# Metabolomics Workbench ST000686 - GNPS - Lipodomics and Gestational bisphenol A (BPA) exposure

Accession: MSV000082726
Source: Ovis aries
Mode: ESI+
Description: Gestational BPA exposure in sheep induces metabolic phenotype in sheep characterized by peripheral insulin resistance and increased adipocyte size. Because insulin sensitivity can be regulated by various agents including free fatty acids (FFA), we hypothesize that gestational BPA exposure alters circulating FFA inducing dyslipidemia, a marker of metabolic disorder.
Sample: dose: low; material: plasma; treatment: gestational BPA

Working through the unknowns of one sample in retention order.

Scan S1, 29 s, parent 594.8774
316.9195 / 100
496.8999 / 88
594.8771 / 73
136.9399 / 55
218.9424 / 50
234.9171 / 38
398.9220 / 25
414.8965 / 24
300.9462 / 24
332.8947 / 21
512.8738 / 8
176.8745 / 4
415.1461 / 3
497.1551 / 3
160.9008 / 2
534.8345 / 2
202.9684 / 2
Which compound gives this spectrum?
Reads as inorganic or metal-containing ion. Estimated probability 0.80.

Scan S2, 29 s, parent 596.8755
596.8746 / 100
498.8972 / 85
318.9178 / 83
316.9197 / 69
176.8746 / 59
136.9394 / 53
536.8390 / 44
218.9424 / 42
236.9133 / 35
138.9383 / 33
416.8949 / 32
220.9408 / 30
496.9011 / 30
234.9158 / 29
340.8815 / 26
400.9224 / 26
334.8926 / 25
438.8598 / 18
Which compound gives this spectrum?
Reads as inorganic or metal-containing ion. Estimated probability 0.80.

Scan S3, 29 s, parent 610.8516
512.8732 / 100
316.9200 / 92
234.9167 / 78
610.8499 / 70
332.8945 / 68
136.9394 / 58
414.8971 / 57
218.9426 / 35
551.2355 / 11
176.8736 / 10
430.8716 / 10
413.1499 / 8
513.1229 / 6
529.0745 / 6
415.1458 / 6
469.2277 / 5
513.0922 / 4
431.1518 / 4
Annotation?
Reads as inorganic or metal-containing ion. Estimated probability 0.80.

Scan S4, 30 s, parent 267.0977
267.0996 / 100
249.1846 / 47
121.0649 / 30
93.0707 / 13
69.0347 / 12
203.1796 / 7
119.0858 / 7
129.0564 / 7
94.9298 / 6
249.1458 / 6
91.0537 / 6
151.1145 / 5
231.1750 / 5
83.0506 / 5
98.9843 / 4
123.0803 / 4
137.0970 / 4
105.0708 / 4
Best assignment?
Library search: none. No formula scored well. Fragments with one fitting formula: 137.0970 C9H13O+, 119.0858 C9H11+, 105.0708 C8H9+, 93.0707 C7H9+, 69.0347 C4H5O+.

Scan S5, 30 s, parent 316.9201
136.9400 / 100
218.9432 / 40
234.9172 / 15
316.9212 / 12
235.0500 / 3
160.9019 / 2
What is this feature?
Reads as salt cluster ion (C4H9O8PNaK2+). Estimated probability 0.97.

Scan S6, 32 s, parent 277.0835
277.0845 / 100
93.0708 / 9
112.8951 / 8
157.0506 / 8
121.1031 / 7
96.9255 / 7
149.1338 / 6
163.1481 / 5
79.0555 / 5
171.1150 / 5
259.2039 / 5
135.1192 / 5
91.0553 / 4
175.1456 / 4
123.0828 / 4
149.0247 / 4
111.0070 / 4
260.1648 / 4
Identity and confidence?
Best ion formula, uncertain: C13H18KO4+. This ion alone may not settle the call.

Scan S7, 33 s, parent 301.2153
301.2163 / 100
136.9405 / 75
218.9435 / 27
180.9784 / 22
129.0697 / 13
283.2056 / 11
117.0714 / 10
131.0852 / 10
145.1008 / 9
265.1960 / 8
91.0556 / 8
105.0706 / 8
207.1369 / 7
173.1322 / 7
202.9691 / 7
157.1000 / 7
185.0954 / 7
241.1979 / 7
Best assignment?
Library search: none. No formula scored well. Mass differences fit H2O to 283.2056. Fragments with one fitting formula: 145.1008 C11H13+, 131.0852 C10H11+, 129.0697 C10H9+, 105.0706 C8H9+.

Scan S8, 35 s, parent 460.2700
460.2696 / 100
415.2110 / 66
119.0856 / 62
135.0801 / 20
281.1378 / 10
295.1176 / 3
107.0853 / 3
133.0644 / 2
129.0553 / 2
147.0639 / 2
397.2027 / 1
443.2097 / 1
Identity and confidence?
Best ion formula, uncertain: C26H38NO6+. Estimated probability 0.59.
Fragment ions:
  460.2696: precursor
  415.2110: C24H31O6+ (loss of C2H7N)
  295.1176: C15H19O6+ (loss of C11H19N)
  281.1378: C15H21O5+ (loss of C11H17NO)
  135.0801: C9H11O+
  119.0856: C9H11+
  107.0853: C8H11+

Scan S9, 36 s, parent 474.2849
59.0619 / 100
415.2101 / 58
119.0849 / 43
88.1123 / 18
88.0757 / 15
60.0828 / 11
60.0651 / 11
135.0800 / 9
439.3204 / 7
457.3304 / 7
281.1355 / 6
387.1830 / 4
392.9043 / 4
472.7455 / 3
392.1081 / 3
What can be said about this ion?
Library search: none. No formula scored well. Mass differences fit C3H9N to 415.2101. Fragments with one fitting formula: 88.1123 C5H14N+, 88.0757 C4H10NO+.

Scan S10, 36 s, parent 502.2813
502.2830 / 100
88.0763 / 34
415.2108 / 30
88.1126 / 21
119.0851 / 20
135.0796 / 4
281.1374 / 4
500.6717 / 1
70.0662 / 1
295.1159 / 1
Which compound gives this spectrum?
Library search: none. Candidate ion formulas, none certain: C28H40NO7+, score 0.28. Fragments with one fitting formula: 119.0851 C9H11+, 88.1126 C5H14N+, 88.0763 C4H10NO+.

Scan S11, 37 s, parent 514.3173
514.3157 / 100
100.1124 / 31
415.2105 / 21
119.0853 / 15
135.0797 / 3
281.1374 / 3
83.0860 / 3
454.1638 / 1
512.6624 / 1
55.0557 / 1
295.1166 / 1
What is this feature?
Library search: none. Candidate ion formulas, none certain: C30H44NO6+, score 0.33. Fragments with one fitting formula: 119.0853 C9H11+, 100.1124 C6H14N+, 83.0860 C6H11+.

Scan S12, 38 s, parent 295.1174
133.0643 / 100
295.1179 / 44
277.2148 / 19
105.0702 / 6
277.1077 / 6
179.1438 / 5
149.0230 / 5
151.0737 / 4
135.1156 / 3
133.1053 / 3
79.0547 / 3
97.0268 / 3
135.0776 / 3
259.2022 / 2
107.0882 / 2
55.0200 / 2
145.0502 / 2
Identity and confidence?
Ion formula C15H19O6+; adduct and structure open. This scan alone may not settle the call. Estimated probability 0.96.
Fragment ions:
  295.1179: precursor
  277.1077: C15H17O5+ (loss of H2O)
  179.1438: C12H19O+ (loss of C3O5)
  149.0230: C8H5O3+ (loss of C7H14O3)
  133.0643: C9H9O+ (loss of C6H10O5)
  105.0702: C8H9+ (loss of C7H10O6)

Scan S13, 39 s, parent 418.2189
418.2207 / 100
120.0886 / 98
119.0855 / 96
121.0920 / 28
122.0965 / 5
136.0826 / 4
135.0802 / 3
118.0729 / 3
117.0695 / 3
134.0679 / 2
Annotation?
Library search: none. Candidate ion formulas, none certain: C18H32N3O8+, score 0.35. Fragments with one fitting formula: 119.0855 C9H11+.

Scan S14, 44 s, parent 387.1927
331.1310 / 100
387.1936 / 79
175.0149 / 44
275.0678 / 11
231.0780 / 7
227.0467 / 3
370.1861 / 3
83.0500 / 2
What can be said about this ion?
Best ion formula, uncertain: C21H27N2O5+. This ion alone may not settle the call. Estimated probability 0.53.
Fragment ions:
  387.1936: precursor
  331.1310: C17H19N2O5+ (loss of C4H8)
  275.0678: C13H11N2O5+ (loss of C8H16)
  231.0780: C12H11N2O3+ (loss of C9H16O2)

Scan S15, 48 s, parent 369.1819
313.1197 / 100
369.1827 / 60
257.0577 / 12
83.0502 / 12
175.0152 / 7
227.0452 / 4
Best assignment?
Best ion formula, uncertain: C21H25N2O4+. Estimated probability 0.73.
Fragment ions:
  369.1827: precursor
  313.1197: C17H17N2O4+ (loss of C4H8)
  257.0577: C13H9N2O4+ (loss of C8H16)
  83.0502: C5H7O+

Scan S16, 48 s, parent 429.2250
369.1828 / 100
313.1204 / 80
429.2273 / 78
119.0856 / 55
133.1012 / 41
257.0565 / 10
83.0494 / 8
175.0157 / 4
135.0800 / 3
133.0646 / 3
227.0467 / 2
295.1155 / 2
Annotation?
Likely formula C25H32O6 ([M+H]+, ion C25H33O6+). Estimated probability 0.72.
Possible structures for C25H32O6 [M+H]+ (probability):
  Cc1ccc(C2OC3COC(c4ccc(C(C)C)cc4)OC3C(C(O)CO)O2)cc1C 0.12
  Cc1ccc(C2OCC3OC(c4ccc(C(C)C)cc4)OC(C(O)CO)C3O2)cc1C 0.06
  other 0.82
Fragment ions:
  429.2273: precursor
  313.1204: C22H17O2+ (loss of C3H16O4)
  133.1012: C10H13+
  119.0856: C9H11+
  83.0494: C5H7O+

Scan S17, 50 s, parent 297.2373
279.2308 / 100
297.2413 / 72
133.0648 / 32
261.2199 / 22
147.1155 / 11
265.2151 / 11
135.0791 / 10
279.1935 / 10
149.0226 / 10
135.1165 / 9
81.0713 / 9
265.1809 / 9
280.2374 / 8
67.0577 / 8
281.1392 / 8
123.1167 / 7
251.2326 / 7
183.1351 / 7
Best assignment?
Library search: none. No formula scored well. Fragments with one fitting formula: 135.1165 C10H15+, 123.1167 C9H15+.

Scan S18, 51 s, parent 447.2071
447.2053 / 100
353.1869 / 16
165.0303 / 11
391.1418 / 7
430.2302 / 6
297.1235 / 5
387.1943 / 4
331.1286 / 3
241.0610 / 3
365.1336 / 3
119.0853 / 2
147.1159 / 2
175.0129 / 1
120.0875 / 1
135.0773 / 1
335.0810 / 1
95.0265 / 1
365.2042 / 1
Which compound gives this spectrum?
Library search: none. Candidate ion formulas, none certain: C22H31N4O4S+, score 0.09. Mass differences fit C4H8 to 391.1418. Fragments with one fitting formula: 119.0853 C9H11+.

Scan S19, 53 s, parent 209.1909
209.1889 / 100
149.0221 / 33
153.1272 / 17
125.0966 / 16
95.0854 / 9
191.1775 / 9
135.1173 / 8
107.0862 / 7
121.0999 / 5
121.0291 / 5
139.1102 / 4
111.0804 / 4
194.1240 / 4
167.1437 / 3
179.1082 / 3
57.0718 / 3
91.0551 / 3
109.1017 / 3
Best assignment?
Likely formula C14H24O ([M+H]+, ion C14H25O+). Estimated probability 0.84.
Fragment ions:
  209.1889: precursor
  167.1437: C11H19O+ (loss of C3H6)
  153.1272: C10H17O+ (loss of C4H8)
  135.1173: C10H15+ (loss of C4H10O)
  125.0966: C8H13O+ (loss of C6H12)
  121.0999: C9H13+ (loss of C5H12O)
  111.0804: C7H11O+ (loss of C7H14)
  109.1017: C8H13+ (loss of C6H12O)
  107.0862: C8H11+ (loss of C6H14O)
  95.0854: C7H11+ (loss of C7H14O)
  91.0551: C7H7+ (loss of C7H18O)

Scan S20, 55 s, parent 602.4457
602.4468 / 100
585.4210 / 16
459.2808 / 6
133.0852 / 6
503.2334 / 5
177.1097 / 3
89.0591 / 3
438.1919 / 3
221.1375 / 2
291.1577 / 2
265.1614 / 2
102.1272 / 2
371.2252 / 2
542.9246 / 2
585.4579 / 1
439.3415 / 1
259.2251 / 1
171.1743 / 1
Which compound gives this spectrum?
[M+NH4]+ of C29H60O11; best candidate, uncertain: CCCCCCCCCOCCOCCOCCOCCOCCOCCOCCOCCOCCOCCO. Estimated probability 0.52.
Possible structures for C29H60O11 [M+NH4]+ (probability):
  CCCCCCCCCOCCOCCOCCOCCOCCOCCOCCOCCOCCOCCO 0.52
  other 0.48
Fragment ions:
  602.4468: precursor
  585.4210: C29H61O11+ (loss of NH3)
  459.2808: C20H43O11+ (loss of C9H21N)
  439.3415: C26H47O5+ (loss of C3H17NO6)
  371.2252: C16H35O9+
  291.1577: C17H23O4+
  259.2251: C15H31O3+
  221.1375: C10H21O5+
  171.1743: C11H23O+
  133.0852: C6H13O3+
  89.0591: C4H9O2+

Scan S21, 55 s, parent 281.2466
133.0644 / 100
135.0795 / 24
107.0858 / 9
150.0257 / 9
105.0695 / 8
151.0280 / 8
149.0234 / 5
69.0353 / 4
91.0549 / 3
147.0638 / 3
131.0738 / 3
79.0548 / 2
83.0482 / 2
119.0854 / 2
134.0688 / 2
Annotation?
Ion formula C18H33O2+; adduct and structure open. This ion alone may not settle the call.

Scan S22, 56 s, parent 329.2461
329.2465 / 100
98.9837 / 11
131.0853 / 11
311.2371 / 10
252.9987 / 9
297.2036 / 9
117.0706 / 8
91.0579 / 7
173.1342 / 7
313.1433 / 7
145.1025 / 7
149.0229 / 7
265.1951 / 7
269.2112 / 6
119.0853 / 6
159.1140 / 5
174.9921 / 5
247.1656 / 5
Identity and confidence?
Ion formula C22H33O2+; adduct and structure open.

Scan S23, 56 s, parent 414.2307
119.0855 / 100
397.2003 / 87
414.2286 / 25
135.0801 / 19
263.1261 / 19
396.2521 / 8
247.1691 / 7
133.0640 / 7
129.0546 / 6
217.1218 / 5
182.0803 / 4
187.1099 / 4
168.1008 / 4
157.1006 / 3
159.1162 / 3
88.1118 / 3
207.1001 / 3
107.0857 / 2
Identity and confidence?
Likely formula C24H28O5 ([M+NH4]+, ion C24H32NO5+). Estimated probability 0.86.
Fragment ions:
  414.2286: precursor
  397.2003: C24H29O5+ (loss of NH3)
  263.1261: C15H19O4+ (loss of C9H13NO)
  247.1691: C16H23O2+ (loss of C8H9NO3)
  217.1218: C14H17O2+ (loss of C10H15NO3)
  182.0803: C9H12NO3+
  135.0801: C9H11O+
  133.0640: C9H9O+
  129.0546: C6H9O3+
  119.0855: C9H11+

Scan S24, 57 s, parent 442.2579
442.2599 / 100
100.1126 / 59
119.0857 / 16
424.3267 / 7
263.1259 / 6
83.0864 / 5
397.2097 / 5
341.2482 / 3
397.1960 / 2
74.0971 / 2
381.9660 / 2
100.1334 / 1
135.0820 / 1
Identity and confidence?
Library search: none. No formula scored well. Fragments with one fitting formula: 119.0857 C9H11+, 100.1126 C6H14N+, 83.0864 C6H11+.

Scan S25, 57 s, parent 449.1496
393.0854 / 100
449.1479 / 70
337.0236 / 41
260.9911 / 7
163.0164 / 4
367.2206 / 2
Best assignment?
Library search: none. Candidate ion formulas, none certain: C20H25N4O6S+, score 0.16. Mass differences fit C4H8 to 393.0854.
